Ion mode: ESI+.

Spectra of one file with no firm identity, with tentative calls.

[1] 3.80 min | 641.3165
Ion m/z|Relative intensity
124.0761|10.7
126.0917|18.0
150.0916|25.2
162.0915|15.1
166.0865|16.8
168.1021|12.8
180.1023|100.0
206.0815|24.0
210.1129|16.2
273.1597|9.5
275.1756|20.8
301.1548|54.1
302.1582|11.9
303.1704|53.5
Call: Low-mass fragments fit 162.0915 C10H12NO+, 150.0916 C9H12NO+, 126.0917 C7H12NO+, 124.0761 C7H10NO+. Formula: undetermined. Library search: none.

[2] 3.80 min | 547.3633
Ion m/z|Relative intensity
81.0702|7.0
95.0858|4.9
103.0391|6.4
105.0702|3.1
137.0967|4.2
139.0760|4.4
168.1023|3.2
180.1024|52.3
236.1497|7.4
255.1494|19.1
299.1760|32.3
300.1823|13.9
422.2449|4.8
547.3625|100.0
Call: Low-mass fragments fit 139.0760 C8H11O2+, 137.0967 C9H13O+, 105.0702 C8H9+, 103.0391 C4H7O3+, 95.0858 C7H11+, 81.0702 C6H9+. Formula: undetermined. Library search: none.

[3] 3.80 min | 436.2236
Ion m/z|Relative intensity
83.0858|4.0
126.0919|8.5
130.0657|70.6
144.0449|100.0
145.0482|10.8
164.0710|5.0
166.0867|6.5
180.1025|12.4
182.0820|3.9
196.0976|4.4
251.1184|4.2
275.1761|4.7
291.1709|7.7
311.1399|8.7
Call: Tentative composition C25H30N3O4+. (p = 0.51).
Fragment ions: 311.1399 C18H19N2O3+ loss of C7H11NO; 291.1709 C16H23N2O3+ loss of C9H7NO; 275.1761 C16H23N2O2+ loss of C9H7NO2; 251.1184 C16H15N2O+ loss of C9H15NO3; 196.0976 C10H14NO3+; 180.1025 C10H14NO2+; 166.0867 C9H12NO2+; 164.0710 C9H10NO2+; 144.0449 C9H6NO+; 130.0657 C9H8N+; 126.0919 C7H12NO+; 83.0858 C6H11+

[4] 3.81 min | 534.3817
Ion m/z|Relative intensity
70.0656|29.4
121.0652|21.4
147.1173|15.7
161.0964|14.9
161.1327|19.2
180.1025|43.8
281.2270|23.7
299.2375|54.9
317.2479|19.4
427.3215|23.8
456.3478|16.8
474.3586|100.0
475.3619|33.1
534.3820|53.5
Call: Low-mass fragments fit 161.1327 C12H17+, 147.1173 C11H15+, 121.0652 C8H9O+, 70.0656 C4H8N+. Often a marker: 70.0656 (proline immonium); isomers are possible. Formula: undetermined. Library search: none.

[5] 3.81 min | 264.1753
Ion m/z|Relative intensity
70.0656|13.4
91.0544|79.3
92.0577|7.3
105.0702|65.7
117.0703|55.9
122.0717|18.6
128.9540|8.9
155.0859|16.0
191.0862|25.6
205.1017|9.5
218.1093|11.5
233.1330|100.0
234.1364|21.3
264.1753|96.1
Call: Likely Nortriptyline, CNCCC=C1c2ccccc2CCc2ccccc21 (C19H21N, [M+H]+). (p = 0.74).
Fragment ions: 264.1753 C19H22N+ precursor; 233.1330 C18H17+ loss of CH5N; 218.1093 C17H14+•; 205.1017 C16H13+ from *C=C1c2ccccc2CCc2ccccc21; 191.0862 C15H11+ loss of C4H11N; 155.0859 C12H11+ loss of C7H11N; 117.0703 C9H9+ loss of C10H13N; 105.0702 C8H9+ loss of C11H13N; 91.0544 C7H7+ benzyl/tropylium; 70.0656 C4H8N+ loss of C15H14
Structure candidates for C19H21N [M+H]+, most likely first: Nortriptyline, CNCCC=C1c2ccccc2CCc2ccccc21 (74%); something else (26%)

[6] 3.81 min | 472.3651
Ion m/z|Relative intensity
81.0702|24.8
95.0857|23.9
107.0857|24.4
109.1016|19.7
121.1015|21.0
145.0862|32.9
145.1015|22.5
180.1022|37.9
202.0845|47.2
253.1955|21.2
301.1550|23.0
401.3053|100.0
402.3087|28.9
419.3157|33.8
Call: Tentative composition C26H50NO6+. Likely class: Steroids and steroid derivatives. (p = 0.83).
Fragment ions: 419.3157 C26H43O4+ loss of 2 H2O + NH3; 401.3053 C26H41O3+ loss of H9NO3; 253.1955 C19H25+; 180.1022 C10H14NO2+; 145.1015 C11H13+; 145.0862 C7H13O3+; 121.1015 C9H13+; 109.1016 C8H13+; 107.0857 C8H11+; 95.0857 C7H11+; 81.0702 C6H9+

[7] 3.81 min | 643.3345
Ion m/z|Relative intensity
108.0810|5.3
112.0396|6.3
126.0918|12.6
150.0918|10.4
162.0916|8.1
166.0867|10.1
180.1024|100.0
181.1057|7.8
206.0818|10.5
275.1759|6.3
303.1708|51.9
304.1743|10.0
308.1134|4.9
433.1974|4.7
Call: Low-mass fragments fit 150.0918 C9H12NO+, 126.0918 C7H12NO+, 112.0396 C5H6NO2+, 108.0810 C7H10N+. Tentative formulas, best first: C33H47N4O9+ (score 0.18, explains 100%). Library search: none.

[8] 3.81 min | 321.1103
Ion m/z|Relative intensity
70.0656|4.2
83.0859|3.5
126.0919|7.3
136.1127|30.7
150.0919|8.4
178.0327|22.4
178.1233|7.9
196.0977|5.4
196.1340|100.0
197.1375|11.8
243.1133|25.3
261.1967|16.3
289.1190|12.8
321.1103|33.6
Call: The ion is C18H18NaO4+. Another ion of the same compound would help confirm this. Some main peaks are unassigned, so the spectrum may be mixed.

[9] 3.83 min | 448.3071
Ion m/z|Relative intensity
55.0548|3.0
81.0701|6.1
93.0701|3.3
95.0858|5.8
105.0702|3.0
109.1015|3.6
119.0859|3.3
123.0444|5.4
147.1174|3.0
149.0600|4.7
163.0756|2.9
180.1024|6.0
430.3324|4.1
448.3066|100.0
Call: Tentative composition C26H42NO5+. The call may need more than this one scan. (p = 0.54).
Fragment ions: 448.3066 C26H42NO5+ precursor; 180.1024 C10H14NO2+; 163.0756 C10H11O2+; 149.0600 C9H9O2+; 147.1174 C11H15+; 123.0444 C7H7O2+; 119.0859 C9H11+; 109.1015 C8H13+; 105.0702 C8H9+; 95.0858 C7H11+; 93.0701 C7H9+; 81.0701 C6H9+; 55.0548 C4H7+

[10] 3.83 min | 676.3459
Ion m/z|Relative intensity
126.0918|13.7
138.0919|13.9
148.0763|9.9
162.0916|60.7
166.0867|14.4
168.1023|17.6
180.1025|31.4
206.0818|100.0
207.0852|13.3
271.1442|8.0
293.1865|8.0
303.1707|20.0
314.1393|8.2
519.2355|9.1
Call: Low-mass fragments fit 166.0867 C9H12NO2+, 138.0919 C8H12NO+, 126.0918 C7H12NO+. Formula: undetermined. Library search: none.

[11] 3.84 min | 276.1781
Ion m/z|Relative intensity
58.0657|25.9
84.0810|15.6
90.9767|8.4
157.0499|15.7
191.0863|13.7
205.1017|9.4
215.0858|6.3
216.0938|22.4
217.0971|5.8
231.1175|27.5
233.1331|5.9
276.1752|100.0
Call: Low-mass fragments fit 84.0810 C5H10N+, 58.0657 C3H8N+. Often a marker: 84.0810 (lysine or pipecolate immonium); isomers are possible. Formula: undetermined. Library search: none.

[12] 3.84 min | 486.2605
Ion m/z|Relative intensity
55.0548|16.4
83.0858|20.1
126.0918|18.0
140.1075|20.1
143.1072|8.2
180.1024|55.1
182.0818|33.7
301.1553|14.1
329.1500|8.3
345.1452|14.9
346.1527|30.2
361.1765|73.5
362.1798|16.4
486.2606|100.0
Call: Tentative composition C26H36N3O6+. (p = 0.54).
Fragment ions: 486.2606 C26H36N3O6+ precursor; 361.1765 C19H25N2O5+ loss of C7H11NO; 346.1527 C18H22N2O5+•; 345.1452 C18H21N2O5+ loss of C8H15NO; 329.1500 C18H21N2O4+ loss of C8H15NO2; 301.1553 C17H21N2O3+ loss of C9H15NO3; 182.0818 C9H12NO3+; 180.1024 C10H14NO2+; 143.1072 C8H15O2+; 140.1075 C8H14NO+; 126.0918 C7H12NO+; 83.0858 C6H11+; 55.0548 C4H7+

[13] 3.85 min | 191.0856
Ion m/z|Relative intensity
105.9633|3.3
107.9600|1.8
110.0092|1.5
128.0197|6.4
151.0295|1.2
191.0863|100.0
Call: The ion is C15H11+. May be an in-source fragment.

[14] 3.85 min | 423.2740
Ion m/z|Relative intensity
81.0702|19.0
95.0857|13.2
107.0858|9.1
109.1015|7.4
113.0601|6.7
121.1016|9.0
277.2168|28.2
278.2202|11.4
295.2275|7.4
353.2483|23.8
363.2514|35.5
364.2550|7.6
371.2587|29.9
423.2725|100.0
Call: Neutral losses: C6H10O4 to 277.2168. Low-mass fragments fit 121.1016 C9H13+, 113.0601 C6H9O2+, 109.1015 C8H13+, 107.0858 C8H11+, 95.0857 C7H11+, 81.0702 C6H9+. Formula: undetermined. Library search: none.

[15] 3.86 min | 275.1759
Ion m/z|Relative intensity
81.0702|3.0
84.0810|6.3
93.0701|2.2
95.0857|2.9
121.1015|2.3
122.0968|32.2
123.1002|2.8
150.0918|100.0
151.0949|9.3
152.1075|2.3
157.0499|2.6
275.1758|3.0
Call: Tentative formulas, best first: C16H23N2O2+ (score 0.54, explains 83%). If right, neutral C16H22N2O2, [M+H]+. Assuming C16H23N2O2+: fragments: 150.0918 C9H12NO+, 122.0968 C8H12N+, 84.0810 C5H10N+. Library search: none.
